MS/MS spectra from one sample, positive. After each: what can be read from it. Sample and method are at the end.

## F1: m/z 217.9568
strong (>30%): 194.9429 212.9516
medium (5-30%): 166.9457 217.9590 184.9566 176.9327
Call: Reads as inorganic or metal-containing ion. RT = 1.4 min

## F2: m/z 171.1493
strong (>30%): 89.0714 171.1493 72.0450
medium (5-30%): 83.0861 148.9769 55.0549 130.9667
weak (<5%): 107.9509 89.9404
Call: C9H19N2O+; most likely C9H18N2O as [M+H]+. No structure assigned. RT = 1.3 min.
Assigned peaks: 171.1493: precursor | 89.0714: C3H9N2O+ | 83.0861: C6H11+ | 72.0450: C3H6NO+ | 55.0549: C4H7+
Ranked candidates for C9H18N2O [M+H]+: 3-Cyclohexyl-1,1-dimethylurea, CN(C)C(=O)NC1CCCCC1 0.14 | none of these 0.86

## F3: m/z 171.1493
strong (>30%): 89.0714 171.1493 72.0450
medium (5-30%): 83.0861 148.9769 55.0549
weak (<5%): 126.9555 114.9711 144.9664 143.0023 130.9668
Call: C9H19N2O+; most likely C9H18N2O as [M+H]+. No structure assigned. This scan alone may not settle the call. RT = 0.9 min.
Assigned peaks: 171.1493: precursor | 89.0714: C3H9N2O+ | 83.0861: C6H11+ | 72.0450: C3H6NO+ | 55.0549: C4H7+
Ranked candidates for C9H18N2O [M+H]+: 3-Cyclohexyl-1,1-dimethylurea, CN(C)C(=O)NC1CCCCC1 0.46 | none of these 0.54

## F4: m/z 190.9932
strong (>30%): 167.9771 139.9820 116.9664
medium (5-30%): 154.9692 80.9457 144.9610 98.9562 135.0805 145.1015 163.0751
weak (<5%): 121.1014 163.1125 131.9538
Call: Reads as inorganic or metal-containing ion. RT = 1.1 min

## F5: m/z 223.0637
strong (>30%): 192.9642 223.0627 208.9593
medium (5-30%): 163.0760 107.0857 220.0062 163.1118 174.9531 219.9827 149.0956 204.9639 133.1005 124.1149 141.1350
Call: Unknown. RT = 0.7 min

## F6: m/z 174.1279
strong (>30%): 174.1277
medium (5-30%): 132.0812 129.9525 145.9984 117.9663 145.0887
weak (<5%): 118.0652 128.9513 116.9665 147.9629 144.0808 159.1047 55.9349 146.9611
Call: C12H16N+; most likely C12H15N as [M+H]+. No structure assigned. RT = 0.9 min

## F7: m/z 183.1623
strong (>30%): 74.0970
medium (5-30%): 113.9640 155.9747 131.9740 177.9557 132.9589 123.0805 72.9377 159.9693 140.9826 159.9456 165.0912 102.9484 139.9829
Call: No confident match or formula. RT = 1.4 min

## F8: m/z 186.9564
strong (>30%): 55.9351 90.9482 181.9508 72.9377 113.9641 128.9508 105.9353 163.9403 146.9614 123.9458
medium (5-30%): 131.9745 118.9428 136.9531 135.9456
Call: Reads as inorganic or metal-containing ion. RT = 1.1 min

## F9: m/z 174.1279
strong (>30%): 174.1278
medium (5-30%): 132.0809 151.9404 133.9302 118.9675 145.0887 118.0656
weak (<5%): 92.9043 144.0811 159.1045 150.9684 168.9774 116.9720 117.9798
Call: Composition C12H16N+; not identified further. RT = 0.5 min

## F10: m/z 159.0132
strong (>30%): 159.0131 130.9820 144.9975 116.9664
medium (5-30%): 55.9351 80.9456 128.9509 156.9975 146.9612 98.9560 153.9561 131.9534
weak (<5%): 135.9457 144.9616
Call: Reads as inorganic or metal-containing ion. RT = 0.8 min

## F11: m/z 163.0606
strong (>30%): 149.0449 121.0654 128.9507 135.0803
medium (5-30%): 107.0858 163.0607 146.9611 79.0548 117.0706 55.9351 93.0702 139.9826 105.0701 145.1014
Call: No confident match or formula. RT = 0.8 min

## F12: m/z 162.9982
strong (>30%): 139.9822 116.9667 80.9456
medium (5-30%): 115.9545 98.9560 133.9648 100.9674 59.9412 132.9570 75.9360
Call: Reads as inorganic or metal-containing ion. RT = 0.5 min

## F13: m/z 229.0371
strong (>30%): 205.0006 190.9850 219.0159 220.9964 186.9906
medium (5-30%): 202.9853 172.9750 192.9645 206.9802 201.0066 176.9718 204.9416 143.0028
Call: Mass differences fit C3H6 to 186.9906, C4H8 to 172.9750. RT = 0.7 min

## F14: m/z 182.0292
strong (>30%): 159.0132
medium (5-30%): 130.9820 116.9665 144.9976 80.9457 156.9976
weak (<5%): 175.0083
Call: Reads as inorganic or metal-containing ion. This scan alone may not settle the call. RT = 0.7 min

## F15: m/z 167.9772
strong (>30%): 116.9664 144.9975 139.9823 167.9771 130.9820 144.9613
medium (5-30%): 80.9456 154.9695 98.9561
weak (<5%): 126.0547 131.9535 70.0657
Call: Reads as inorganic or metal-containing ion. RT = 1.0 min

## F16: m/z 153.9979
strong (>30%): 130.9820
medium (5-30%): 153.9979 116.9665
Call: Reads as inorganic or metal-containing ion. RT = 0.9 min

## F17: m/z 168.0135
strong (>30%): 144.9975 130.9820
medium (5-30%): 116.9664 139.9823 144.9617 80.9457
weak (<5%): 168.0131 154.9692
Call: Reads as inorganic or metal-containing ion. RT = 0.9 min

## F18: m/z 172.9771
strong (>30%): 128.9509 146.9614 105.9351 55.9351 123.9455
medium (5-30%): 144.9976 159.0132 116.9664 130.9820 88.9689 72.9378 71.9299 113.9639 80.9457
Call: Reads as inorganic or metal-containing ion. RT = 0.7 min

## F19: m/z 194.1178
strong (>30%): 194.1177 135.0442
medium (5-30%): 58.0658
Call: Tentatively (4-carboxyphenyl)methyl-trimethylazanium, C[N+](C)(C)Cc1ccc(C(=O)O)cc1 (C11H16NO2, [M]+). RT = 0.7 min.
Assigned peaks: 194.1177: precursor | 135.0442: C8H7O2+ | 58.0658: C3H8N+
Ranked candidates for C11H16NO2 [M]+: (4-carboxyphenyl)methyl-trimethylazanium, C[N+](C)(C)Cc1ccc(C(=O)O)cc1 0.57 | (3-carboxyphenyl)methyl-trimethylazanium, C[N+](C)(C)Cc1cccc(C(=O)O)c1 0.06 | none of these 0.37

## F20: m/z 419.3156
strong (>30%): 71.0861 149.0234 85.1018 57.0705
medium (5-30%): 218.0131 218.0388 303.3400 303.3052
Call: C26H43O4+; most likely C26H42O4 as [M+H]+. No structure assigned. Likely class: Benzene and substituted derivatives. RT = 0.8 min.
Assigned peaks: 303.3052: C22H39+ | 149.0234: C8H5O3+ | 85.1018: C6H13+ | 71.0861: C5H11+ | 57.0705: C4H9+
Ranked candidates for C26H42O4 [M+H]+: Diisononyl phthalate, CC(C)CCCCCCOC(=O)c1ccccc1C(=O)OCCCCCCC(C)C 0.30 | Bis(3,5,5-trimethylhexyl) phthalate, CC(CCOC(=O)c1ccccc1C(=O)OCCC(C)CC(C)(C)C)CC(C)(C)C 0.05 | bis(2,4-dimethylheptyl) benzene-1,2-dicarboxylate, CCCC(C)CC(C)COC(=O)c1ccccc1C(=O)OCC(C)CC(C)CCC 0.03 | none of these 0.62

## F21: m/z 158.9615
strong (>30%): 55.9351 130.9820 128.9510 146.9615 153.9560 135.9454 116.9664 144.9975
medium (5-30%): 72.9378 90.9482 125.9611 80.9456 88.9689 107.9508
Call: Reads as inorganic or metal-containing ion. RT = 0.8 min

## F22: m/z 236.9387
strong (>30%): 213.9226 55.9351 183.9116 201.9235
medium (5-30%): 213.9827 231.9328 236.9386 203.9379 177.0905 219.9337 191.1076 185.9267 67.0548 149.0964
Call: Reads as inorganic or metal-containing ion. RT = 1.2 min

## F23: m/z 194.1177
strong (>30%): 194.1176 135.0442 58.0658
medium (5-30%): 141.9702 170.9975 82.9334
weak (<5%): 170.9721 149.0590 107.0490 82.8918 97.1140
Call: Tentatively (4-carboxyphenyl)methyl-trimethylazanium, C[N+](C)(C)Cc1ccc(C(=O)O)cc1 (C11H16NO2, [M]+). RT = 1.4 min.
Assigned peaks: 194.1176: precursor | 135.0442: C8H7O2+ | 107.0490: C7H7O+ | 58.0658: C3H8N+
Ranked candidates for C11H16NO2 [M]+: (4-carboxyphenyl)methyl-trimethylazanium, C[N+](C)(C)Cc1ccc(C(=O)O)cc1 0.56 | (3-carboxyphenyl)methyl-trimethylazanium, C[N+](C)(C)Cc1cccc(C(=O)O)c1 0.06 | none of these 0.38

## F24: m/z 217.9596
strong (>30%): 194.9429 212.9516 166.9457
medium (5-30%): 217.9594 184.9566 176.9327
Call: Reads as inorganic or metal-containing ion. RT = 0.6 min

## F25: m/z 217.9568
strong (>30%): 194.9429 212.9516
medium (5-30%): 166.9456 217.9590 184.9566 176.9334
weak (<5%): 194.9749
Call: Reads as inorganic or metal-containing ion. RT = 0.5 min

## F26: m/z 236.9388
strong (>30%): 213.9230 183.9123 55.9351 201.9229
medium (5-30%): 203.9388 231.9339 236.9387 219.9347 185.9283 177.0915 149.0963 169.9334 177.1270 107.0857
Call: Reads as inorganic or metal-containing ion. RT = 0.6 min

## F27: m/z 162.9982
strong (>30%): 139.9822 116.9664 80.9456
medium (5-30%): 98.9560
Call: Reads as inorganic or metal-containing ion. RT = 1.4 min

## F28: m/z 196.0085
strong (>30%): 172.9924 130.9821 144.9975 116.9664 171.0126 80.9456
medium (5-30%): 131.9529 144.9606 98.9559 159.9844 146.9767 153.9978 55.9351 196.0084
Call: Reads as inorganic or metal-containing ion. This scan alone may not settle the call. RT = 0.9 min

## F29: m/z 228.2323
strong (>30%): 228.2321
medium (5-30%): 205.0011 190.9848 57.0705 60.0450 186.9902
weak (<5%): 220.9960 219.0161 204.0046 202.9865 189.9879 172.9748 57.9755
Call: Composition C14H30NO+; not identified further. This scan alone may not settle the call. RT = 0.7 min

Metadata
Instrument: Q Exactive HF
Study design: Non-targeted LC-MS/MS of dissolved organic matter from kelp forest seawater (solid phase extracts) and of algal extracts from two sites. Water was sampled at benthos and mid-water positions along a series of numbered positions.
Sample metadata: run type: blank
Study: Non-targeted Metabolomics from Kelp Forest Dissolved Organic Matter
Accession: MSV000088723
